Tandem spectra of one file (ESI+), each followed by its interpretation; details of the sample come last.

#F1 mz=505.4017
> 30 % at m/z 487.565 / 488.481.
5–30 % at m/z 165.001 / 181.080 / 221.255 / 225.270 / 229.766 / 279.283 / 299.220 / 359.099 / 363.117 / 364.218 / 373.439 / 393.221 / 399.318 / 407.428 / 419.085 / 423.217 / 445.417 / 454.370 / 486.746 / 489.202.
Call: Best ion formula, uncertain: C30H53N2O4+. This scan alone may not settle the call. Much of the strong signal is not assigned to this ion. Eluted at 926 s.

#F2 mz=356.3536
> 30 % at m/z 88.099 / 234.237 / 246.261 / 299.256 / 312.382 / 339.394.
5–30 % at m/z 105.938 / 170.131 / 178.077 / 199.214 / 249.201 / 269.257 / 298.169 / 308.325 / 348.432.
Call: The ion is C22H46NO2+. This scan alone may not settle the call. Much of the strong signal is not assigned to this ion. Eluted at 931 s.

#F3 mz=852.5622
> 30 % at m/z 286.991 [C9H5NO10+•].
5–30 % at m/z 184.075 [C5H15NO4P+] / 305.003 / 765.446.
≤ 5 % at m/z 103.017 / 157.085 / 171.199 / 218.013 / 239.842 / 265.107 / 347.273 / 377.915 / 386.355 / 421.101 / 437.210 / 499.783 / 509.206 / 543.919 / 571.336 / 656.083 / 659.301 / 823.974.
Call: Best ion formula, uncertain: C43H83NO13P+. This ion alone may not settle the call. Eluted at 897 s.

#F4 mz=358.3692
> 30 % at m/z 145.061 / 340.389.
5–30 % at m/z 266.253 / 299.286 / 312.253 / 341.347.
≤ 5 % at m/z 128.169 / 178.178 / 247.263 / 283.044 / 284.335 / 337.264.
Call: Best ion formula, uncertain: C22H48NO2+. Eluted at 933 s.

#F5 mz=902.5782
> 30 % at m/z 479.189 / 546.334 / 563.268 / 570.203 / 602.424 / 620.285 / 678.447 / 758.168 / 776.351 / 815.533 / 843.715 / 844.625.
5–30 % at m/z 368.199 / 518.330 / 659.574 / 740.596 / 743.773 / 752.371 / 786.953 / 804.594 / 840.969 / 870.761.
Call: Best ion formula, uncertain: C47H85NO13P+. This scan alone may not settle the call. Eluted at 921 s.

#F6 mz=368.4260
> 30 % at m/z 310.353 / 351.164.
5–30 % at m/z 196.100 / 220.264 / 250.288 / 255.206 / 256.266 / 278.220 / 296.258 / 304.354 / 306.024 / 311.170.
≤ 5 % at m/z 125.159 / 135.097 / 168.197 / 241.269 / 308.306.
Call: Best ion formula, uncertain: C25H54N+. This scan alone may not settle the call. Much of the strong signal is not assigned to this ion. Eluted at 925 s.

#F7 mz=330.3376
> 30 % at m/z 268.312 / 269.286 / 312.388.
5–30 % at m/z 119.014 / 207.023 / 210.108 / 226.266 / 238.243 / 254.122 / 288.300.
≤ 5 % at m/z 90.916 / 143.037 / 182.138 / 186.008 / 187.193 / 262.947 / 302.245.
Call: The ion is C20H44NO2+. Eluted at 899 s.

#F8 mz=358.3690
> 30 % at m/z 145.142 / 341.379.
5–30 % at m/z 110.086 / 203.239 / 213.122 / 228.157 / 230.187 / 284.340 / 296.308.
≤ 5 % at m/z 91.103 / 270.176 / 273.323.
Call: Best ion formula, uncertain: C22H48NO2+. Eluted at 913 s.

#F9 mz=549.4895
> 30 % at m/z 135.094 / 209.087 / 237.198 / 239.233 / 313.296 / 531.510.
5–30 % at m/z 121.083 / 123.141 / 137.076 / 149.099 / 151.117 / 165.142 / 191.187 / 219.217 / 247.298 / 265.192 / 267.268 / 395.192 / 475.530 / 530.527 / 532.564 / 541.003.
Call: The ion is C35H65O4+. This scan alone may not settle the call. Much of the strong signal is not assigned to this ion. Eluted at 901 s.

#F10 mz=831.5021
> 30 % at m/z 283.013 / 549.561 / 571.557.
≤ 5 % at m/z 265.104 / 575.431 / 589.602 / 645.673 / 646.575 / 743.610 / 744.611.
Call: Best ion formula, uncertain: C41H77NaO13P+. This scan alone may not settle the call. Eluted at 896 s.

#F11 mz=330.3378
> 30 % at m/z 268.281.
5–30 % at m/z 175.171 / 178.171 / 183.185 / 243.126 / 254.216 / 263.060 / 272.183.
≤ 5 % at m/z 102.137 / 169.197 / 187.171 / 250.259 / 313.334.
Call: Best ion formula, uncertain: C20H44NO2+. Much of the strong signal is not assigned to this ion. Eluted at 908 s.

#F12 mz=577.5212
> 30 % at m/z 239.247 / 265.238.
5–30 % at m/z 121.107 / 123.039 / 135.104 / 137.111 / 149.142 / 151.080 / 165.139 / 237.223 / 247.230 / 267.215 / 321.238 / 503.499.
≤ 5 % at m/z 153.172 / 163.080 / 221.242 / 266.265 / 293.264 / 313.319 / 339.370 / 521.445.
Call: The ion is C37H69O4+. This scan alone may not settle the call. Much of the strong signal is not assigned to this ion. Eluted at 930 s.

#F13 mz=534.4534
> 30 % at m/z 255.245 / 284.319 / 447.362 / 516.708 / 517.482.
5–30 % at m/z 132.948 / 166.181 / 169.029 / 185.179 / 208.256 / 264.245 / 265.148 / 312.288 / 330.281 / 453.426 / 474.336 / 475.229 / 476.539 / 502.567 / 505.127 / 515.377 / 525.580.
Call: Best ion formula, uncertain: C33H60NO4+. This scan alone may not settle the call. Much of the strong signal is not assigned to this ion. Eluted at 922 s.

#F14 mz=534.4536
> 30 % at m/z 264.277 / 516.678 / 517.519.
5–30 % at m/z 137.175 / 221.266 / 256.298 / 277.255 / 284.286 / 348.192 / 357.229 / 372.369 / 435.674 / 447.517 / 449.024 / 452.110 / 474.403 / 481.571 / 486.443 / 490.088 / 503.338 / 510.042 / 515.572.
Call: Best ion formula, uncertain: C33H60NO4+. This scan alone may not settle the call. Much of the strong signal is not assigned to this ion. Eluted at 931 s.

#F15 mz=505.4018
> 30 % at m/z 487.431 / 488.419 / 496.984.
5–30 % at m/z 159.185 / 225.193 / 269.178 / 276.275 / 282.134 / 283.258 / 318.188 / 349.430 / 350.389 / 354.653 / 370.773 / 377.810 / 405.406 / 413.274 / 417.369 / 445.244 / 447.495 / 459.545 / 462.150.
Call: Best ion formula, uncertain: C30H53N2O4+. This scan alone may not settle the call. Much of the strong signal is not assigned to this ion. Eluted at 906 s.

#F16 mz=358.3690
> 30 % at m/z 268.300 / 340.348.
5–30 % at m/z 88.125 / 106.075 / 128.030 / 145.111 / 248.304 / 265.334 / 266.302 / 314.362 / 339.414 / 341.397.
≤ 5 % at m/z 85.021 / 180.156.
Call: The ion is C22H48NO2+. Eluted at 903 s.

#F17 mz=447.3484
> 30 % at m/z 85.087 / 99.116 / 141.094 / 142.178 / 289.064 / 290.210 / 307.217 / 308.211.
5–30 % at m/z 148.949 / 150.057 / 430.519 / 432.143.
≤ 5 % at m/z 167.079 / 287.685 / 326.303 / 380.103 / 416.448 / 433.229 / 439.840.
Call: Best ion formula, uncertain: C28H47O4+. This scan alone may not settle the call. Much of the strong signal is not assigned to this ion. Eluted at 917 s.

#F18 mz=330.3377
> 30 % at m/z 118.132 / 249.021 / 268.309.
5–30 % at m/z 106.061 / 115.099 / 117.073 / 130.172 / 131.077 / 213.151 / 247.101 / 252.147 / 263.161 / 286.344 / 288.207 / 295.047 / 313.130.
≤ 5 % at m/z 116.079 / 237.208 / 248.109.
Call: The ion is C20H44NO2+. This scan alone may not settle the call. Much of the strong signal is not assigned to this ion. Eluted at 928 s.

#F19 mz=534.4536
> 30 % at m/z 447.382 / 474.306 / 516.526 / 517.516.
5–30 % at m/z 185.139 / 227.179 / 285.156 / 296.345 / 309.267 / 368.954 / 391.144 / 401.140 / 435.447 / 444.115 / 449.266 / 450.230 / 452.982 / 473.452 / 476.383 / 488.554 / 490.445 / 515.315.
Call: Best ion formula, uncertain: C33H60NO4+. This scan alone may not settle the call. Much of the strong signal is not assigned to this ion. Eluted at 912 s.

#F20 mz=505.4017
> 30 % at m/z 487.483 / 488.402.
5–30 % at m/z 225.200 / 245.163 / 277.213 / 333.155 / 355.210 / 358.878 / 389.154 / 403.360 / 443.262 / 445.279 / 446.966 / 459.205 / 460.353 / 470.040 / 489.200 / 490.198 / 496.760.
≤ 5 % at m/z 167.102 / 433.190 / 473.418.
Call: Best ion formula, uncertain: C30H53N2O4+. This scan alone may not settle the call. Much of the strong signal is not assigned to this ion. Eluted at 916 s.

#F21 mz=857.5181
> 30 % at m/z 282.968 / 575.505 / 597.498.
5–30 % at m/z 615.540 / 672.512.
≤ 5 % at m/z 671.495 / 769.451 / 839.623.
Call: Best ion formula, uncertain: C43H79NaO13P+. This scan alone may not settle the call. Eluted at 909 s.

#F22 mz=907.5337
> 30 % at m/z 647.534.
5–30 % at m/z 282.974 / 625.507 [C37H69O7+].
≤ 5 % at m/z 648.255 / 665.555.
Call: Likely formula C47H81O13P ([M+Na]+, ion C47H81NaO13P+). Likely class: Glycerophospholipids. This scan alone may not settle the call. Eluted at 916 s.

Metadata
Organism or sample type: Homo sapiens
MS platform: LTQ Orbitrap Velos
Preparation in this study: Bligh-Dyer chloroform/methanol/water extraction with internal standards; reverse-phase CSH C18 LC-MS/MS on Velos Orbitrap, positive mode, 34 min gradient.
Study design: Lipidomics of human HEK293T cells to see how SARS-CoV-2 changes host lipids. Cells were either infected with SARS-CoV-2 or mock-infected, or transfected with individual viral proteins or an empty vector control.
Strain: HEK293T
Time: 48 h
Material: cells
Treatment: viral protein NSP9 plasmid
Dataset: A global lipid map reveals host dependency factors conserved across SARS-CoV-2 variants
